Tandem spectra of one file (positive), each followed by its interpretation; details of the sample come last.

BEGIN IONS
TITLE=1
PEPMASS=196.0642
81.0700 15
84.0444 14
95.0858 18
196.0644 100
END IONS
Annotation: Best ion formula, uncertain: C6H14NO4S+. This scan alone may not settle the call. The spectrum may be mixed. Retention time: 1 s. Collision energy 30.
Peak assignments: 81.0700 = C6H9+ | 84.0444 = C4H6NO+ | 196.0644 = precursor

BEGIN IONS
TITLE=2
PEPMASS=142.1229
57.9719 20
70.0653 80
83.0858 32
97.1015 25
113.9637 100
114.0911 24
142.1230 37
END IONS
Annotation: The ion is C8H16NO+. The spectrum may be mixed. Retention time: 2 s. Collision energy 30.
Ranked candidates for C8H17NO2 [M+H-H2O]+: Pregabalin, CC(C)CC(CN)CC(=O)O: 14% | something else: 86%
Peak assignments: 70.0653 = C4H8N+ (loss of C4H8O) | 83.0858 = C6H11+ (loss of C2H5NO) | 97.1015 = C7H13+ (loss of CH3NO) | 114.0911 = C6H12NO+ (loss of C2H4) | 142.1230 = precursor

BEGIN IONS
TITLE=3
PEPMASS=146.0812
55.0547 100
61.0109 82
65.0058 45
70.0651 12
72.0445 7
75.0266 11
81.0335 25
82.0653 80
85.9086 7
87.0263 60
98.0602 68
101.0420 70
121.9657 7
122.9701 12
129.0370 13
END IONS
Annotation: [M+H]+ of C6H11NO3; a weak lead is N-Isobutyrylglycine, CC(C)C(=O)NCC(=O)O or something close to it. The spectrum may be mixed. Retention time: 3 s. Collision energy 30.

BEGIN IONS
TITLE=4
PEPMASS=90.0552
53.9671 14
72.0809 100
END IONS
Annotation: Best ion formula, uncertain: C3H8NO2+. This scan alone may not settle the call. Some main peaks are unassigned, so the spectrum may be mixed. Retention time: 4 s. Collision energy 30.

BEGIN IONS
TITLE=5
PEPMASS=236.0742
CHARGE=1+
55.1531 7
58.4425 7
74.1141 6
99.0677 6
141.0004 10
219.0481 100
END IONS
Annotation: The ion is C12H14NO2S+. Retention time: 6 s. Collision energy 30.
Peak assignments: 141.0004 = C6H5O2S+ (loss of C6H9N) | 219.0481 = C12H11O2S+ (loss of NH3)

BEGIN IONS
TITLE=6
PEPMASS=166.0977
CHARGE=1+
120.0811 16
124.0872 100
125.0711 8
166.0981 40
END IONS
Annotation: Likely formula C8H11N3O ([M+H]+, ion C8H12N3O+). Retention time: 6 s. Collision energy 30.
Peak assignments: 124.0872 = C6H10N3+ (loss of C2H2O) | 125.0711 = C6H9N2O+ (loss of C2H3N) | 166.0981 = precursor

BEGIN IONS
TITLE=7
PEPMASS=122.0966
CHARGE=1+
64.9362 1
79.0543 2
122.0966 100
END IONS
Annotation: The ion is C8H12N+. This scan alone may not settle the call. Retention time: 9 s. Collision energy 30.
Peak assignments: 79.0543 = C6H7+ (loss of C2H5N) | 122.0966 = precursor

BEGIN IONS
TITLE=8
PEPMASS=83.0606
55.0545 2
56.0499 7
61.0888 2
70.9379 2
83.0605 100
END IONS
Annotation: Likely formula C4H6N2 ([M+H]+, ion C4H7N2+). Retention time: 9 s. Collision energy 30.
Ranked candidates for C4H6N2 [M+H]+: Fomepizole, Cc1cn[nH]c1: 18% | 1-Methylimidazole, Cn1ccnc1: 4% | 4-methylimidazole, Cc1cnc[nH]1: 4% | something else: 74%
Peak assignments: 56.0499 = C3H6N+ (loss of HCN) | 83.0605 = precursor

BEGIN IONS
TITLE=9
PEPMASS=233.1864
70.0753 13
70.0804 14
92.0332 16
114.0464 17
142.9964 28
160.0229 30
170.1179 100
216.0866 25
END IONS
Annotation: Best ion formula, uncertain: C11H25N2O3+. Retention time: 9 s. Collision energy 30.

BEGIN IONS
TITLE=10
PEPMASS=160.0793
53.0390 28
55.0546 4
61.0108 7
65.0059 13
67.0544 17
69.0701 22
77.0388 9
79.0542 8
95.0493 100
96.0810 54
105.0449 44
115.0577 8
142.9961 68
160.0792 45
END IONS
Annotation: [M+H]+ of C7H13NOS; a weak lead is 6-methylsulfinylhexanenitrile, C[S+]([O-])CCCCCC#N or something close to it. Retention time: 10 s. Collision energy 30.
Ranked candidates for C7H13NOS [M+H]+: 6-methylsulfinylhexanenitrile, C[S+]([O-])CCCCCC#N: 37% | 6-(methylthio)hexanenitrile oxide, CSCCCCCC#[N+][O-]: 7% | something else: 56%
Peak assignments: 53.0390 = C4H5+ | 55.0546 = C4H7+ | 61.0108 = C2H5S+ (loss of C5H9NO) | 65.0059 = CH5OS+ (loss of C6H9N) | 67.0544 = C5H7+ (loss of C2H7NOS) | 69.0701 = C5H9+ (loss of C2H5NOS) | 77.0388 = C6H5+ (loss of CH9NOS) | 79.0542 = C6H7+ (loss of CH7NOS) | 95.0493 = C6H7O+ (loss of CH7NS) | 96.0810 = C6H10N+ (loss of CH4OS) | 115.0577 = C6H11S+ (loss of CH3NO) | 160.0792 = precursor

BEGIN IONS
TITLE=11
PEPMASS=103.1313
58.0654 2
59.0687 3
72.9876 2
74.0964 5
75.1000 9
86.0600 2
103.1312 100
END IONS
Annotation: The ion is C6H16N+. What was isolated is the M+1 isotope of that ion. Retention time: 11 s. Collision energy 30.

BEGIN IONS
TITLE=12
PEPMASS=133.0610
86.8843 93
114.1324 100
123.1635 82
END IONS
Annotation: Best ion formula, uncertain: C4H9N2O3+. Some main peaks are unassigned, so the spectrum may be mixed. Retention time: 11 s. Collision energy 30.

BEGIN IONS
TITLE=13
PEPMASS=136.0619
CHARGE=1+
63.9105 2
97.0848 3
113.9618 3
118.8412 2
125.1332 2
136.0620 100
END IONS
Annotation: Best ion formula, uncertain: C5H6N5+. Retention time: 12 s. Collision energy 30.

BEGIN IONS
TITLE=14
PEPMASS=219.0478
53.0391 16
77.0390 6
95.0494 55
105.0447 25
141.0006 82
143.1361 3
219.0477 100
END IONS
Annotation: Likely Diphenylsulfone, O=S(=O)(c1ccccc1)c1ccccc1 (C12H10O2S, [M+H]+). Likely class: Benzene and substituted derivatives. Retention time: 15 s. Collision energy 30.
Ranked candidates for C12H10O2S [M+H]+: Diphenylsulfone, O=S(=O)(c1ccccc1)c1ccccc1: 90% | something else: 10%
Peak assignments: 53.0391 = C4H5+ | 77.0390 = C6H5+ phenyl | 95.0494 = C6H7O+ | 141.0006 = C6H5O2S+ from *S(=O)(=O)c1ccccc1 | 219.0477 = precursor

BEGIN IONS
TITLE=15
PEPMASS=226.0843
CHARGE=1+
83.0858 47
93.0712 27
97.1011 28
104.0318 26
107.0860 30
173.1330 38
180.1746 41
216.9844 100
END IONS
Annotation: The ion is C9H17KNO3+. Another ion of the same compound would help confirm this. Retention time: 19 s. Collision energy 30.

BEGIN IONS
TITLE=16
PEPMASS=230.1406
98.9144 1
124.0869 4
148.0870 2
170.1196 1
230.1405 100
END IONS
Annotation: Best ion formula, uncertain: C12H16N5+. This scan alone may not settle the call. Retention time: 22 s. Collision energy 30.
Peak assignments: 124.0869 = C6H10N3+ | 148.0870 = C8H10N3+ (loss of C4H6N2) | 230.1405 = precursor

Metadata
Species: Arabidopsis thaliana
MS platform: Thermo Q Exactive HF hybrid Orbitrap
Run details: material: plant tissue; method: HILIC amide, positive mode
Project: Arabidopsis Nit1 knockout metabolomics
